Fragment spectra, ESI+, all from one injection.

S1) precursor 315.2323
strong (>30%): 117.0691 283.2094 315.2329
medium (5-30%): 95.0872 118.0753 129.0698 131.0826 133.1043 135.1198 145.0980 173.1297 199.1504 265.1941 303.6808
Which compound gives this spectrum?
Composition C21H31O2+; not identified further. Some main peaks are unassigned, so the spectrum may be mixed. It comes off at 9.0 min.

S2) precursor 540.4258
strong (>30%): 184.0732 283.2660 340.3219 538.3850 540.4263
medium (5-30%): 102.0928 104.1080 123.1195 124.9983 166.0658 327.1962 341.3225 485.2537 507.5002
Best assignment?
Fragments with one fitting formula: 166.0658 C12H8N+. It comes off at 9.0 min.

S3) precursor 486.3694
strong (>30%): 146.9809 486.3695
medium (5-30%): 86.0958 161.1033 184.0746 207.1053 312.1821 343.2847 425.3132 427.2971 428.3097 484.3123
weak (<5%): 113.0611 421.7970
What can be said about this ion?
Tentative composition C25H54NNaO4P+. This ion alone may not settle the call. It comes off at 9.1 min.

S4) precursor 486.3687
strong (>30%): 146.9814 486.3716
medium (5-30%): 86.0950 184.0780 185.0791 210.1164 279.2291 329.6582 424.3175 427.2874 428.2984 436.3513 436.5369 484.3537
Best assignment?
Tentative formulas, best first: C25H54NNaO4P+ (score 0.19, explains 37%). It comes off at 9.1 min.

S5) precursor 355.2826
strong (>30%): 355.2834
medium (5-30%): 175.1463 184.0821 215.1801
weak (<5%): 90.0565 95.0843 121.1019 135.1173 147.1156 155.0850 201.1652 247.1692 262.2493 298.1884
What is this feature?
Fragments with one fitting formula: 155.0850 C12H11+, 135.1173 C10H15+. It comes off at 9.2 min.

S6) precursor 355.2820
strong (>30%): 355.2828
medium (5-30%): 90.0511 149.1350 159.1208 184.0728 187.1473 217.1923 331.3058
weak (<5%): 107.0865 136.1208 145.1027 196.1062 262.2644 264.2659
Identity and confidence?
No annotation. It comes off at 9.2 min.

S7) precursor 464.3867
strong (>30%): 184.0740 [C5H15NO4P+] 462.2843 464.3871 [precursor]
medium (5-30%): 86.0968 [C5H12N+] 125.0000 [C2H6O4P+] 185.0798
weak (<5%): 133.0827
Identity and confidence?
Tentative composition C25H55NO4P+. Estimated probability 0.57. It comes off at 9.2 min.

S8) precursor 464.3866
strong (>30%): 184.0741 [C5H15NO4P+] 462.2839 464.3842 [precursor]
medium (5-30%): 86.0968 [C5H12N+] 89.0601 95.0853 [C7H11+] 125.0012 133.0865 163.1160 208.1359 399.3195 402.2649 403.2653 429.3418
Annotation?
Tentative composition C25H55NO4P+. Estimated probability 0.55. It comes off at 9.2 min.

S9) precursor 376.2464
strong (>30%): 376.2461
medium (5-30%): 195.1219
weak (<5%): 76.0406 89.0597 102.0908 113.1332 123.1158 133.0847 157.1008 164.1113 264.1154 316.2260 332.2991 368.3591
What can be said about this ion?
Neutral losses: C2H4O2 to 316.2260. Fragments with one fitting formula: 157.1008 C12H13+, 89.0597 C4H9O2+. Possible markers: 89.0597 (polyethylene glycol unit). It comes off at 9.2 min.

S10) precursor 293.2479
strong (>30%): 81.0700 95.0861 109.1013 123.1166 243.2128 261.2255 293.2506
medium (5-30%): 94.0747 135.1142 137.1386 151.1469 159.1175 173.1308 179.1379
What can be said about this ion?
Fragments with one fitting formula: 123.1166 C9H15+, 109.1013 C8H13+, 95.0861 C7H11+, 81.0700 C6H9+. Tentative formulas, best first: C19H33O2+ (score 0.47, explains 35%). It comes off at 9.2 min.

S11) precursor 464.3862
strong (>30%): 184.0738 [C5H15NO4P+] 462.2841 464.3864 [precursor]
medium (5-30%): 86.0963 [C5H12N+] 123.1136 133.0840 186.0789 190.1237 208.1344 331.2314 429.3380 446.3360 447.3505 449.3643
What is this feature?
Tentative composition C25H55NO4P+. Estimated probability 0.53. It comes off at 9.2 min.

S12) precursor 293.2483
strong (>30%): 81.0697 [C6H9+] 95.0847 [C7H11+] 109.1015 [C8H13+] 123.1185 137.1326 [C10H17+] 293.2469 [precursor]
medium (5-30%): 119.0860 [C9H11+] 135.1169 [C10H15+] 151.1498 173.1309 187.1521 243.2110 [C18H27+] 261.2234 262.2314
Identity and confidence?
Composition C19H33O2+; not identified further. A better scan would help confirm this. Estimated probability 0.97. It comes off at 9.3 min.

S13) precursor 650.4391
strong (>30%): 184.0740 [C5H15NO4P+] 650.4388
medium (5-30%): 124.9982 185.0775
Best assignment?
A weak lead: PC 25:1;O, C33H64NO9P, [M+H]+. Estimated probability 0.54. It comes off at 9.3 min.

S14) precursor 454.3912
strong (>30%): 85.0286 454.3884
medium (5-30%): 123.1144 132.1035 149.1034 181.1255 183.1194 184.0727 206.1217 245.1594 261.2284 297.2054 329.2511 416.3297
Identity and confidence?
Fragments with one fitting formula: 85.0286 C4H5O2+. It comes off at 9.3 min.

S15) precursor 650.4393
strong (>30%): 184.0735 [C5H15NO4P+] 650.4402 [precursor]
medium (5-30%): 185.0780
weak (<5%): 124.9995 [C2H6O4P+]
What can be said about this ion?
A weak lead: PC 25:1;O, C33H64NO9P, [M+H]+. Estimated probability 0.54. It comes off at 9.3 min.

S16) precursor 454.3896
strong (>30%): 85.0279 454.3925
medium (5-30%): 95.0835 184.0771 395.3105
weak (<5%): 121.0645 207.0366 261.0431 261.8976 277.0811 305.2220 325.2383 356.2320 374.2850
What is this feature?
Fragments with one fitting formula: 121.0645 C8H9O+, 85.0279 C4H5O2+. It comes off at 9.3 min.

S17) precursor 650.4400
strong (>30%): 184.0736 [C5H15NO4P+] 650.4406 [precursor]
medium (5-30%): 125.0005 [C2H6O4P+] 185.0767
What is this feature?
A weak lead: PC 25:1;O, C33H64NO9P, [M+H]+. Estimated probability 0.54. It comes off at 9.3 min.

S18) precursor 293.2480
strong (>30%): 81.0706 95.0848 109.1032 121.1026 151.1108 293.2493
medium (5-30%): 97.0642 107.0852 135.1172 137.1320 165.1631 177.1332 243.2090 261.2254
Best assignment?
Fragments with one fitting formula: 137.1320 C10H17+, 135.1172 C10H15+, 107.0852 C8H11+. It comes off at 9.3 min.

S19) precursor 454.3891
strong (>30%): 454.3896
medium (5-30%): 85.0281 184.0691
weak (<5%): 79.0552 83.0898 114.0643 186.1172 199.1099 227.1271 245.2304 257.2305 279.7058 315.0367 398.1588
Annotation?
Tentative composition C27H52NO4+. It comes off at 9.3 min.

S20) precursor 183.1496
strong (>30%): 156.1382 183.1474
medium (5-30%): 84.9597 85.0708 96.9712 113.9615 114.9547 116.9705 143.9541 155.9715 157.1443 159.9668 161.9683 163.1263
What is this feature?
Neutral losses: HCN to 156.1382. Fragments with one fitting formula: 156.1382 C9H18NO+. It comes off at 9.3 min.

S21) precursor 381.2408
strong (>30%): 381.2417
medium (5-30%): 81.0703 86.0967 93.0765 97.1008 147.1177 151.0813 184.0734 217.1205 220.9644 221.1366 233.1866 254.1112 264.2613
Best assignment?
Fragments with one fitting formula: 97.1008 C7H13+, 86.0967 C5H12N+, 81.0703 C6H9+. It comes off at 9.3 min.

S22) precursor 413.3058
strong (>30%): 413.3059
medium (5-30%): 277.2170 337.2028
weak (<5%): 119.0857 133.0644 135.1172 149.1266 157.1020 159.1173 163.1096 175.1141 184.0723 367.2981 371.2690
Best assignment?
Likely formula C27H40O3 ([M+H]+, ion C27H41O3+). It comes off at 9.3 min.

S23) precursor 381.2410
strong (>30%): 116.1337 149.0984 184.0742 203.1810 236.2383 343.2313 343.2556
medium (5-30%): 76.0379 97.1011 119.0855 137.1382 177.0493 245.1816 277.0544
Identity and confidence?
Fragments with one fitting formula: 119.0855 C9H11+, 97.1011 C7H13+. It comes off at 9.3 min.

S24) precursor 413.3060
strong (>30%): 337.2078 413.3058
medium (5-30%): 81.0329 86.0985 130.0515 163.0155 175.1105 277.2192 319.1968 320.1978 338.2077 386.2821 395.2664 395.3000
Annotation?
Tentative composition C27H41O3+. A better scan would help confirm this. It comes off at 9.3 min.

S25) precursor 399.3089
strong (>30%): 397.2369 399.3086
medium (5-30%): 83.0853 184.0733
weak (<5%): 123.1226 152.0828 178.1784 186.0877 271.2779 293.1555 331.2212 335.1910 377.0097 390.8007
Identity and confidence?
Fragments with one fitting formula: 83.0853 C6H11+. It comes off at 9.3 min.

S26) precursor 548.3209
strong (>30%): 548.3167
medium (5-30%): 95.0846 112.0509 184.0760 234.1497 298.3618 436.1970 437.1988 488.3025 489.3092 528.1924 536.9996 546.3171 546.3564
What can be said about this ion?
Fragments with one fitting formula: 112.0509 C4H6N3O+. It comes off at 9.4 min.

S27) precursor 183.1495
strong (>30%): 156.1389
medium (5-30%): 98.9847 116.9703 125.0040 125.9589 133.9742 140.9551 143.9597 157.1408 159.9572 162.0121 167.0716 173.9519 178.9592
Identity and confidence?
Neutral losses: HCN to 156.1389. Fragments with one fitting formula: 156.1389 C9H18NO+. It comes off at 9.4 min.

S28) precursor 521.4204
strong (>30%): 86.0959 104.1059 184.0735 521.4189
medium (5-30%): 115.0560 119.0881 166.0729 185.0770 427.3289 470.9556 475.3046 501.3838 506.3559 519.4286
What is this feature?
Fragments with one fitting formula: 86.0959 C5H12N+. It comes off at 9.4 min.

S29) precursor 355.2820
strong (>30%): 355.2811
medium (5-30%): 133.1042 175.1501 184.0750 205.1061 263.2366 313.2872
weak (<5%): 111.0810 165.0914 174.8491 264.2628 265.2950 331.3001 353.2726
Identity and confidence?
Fragments with one fitting formula: 111.0810 C7H11O+. It comes off at 9.4 min.

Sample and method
Organism or sample type: Homo sapiens
MS platform: maXis 4G
Preparation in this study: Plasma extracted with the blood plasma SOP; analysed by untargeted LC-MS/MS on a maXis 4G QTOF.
Clinical group: healthy
Material: blood plasma
Title: Nobel twin study blood plasma
MassIVE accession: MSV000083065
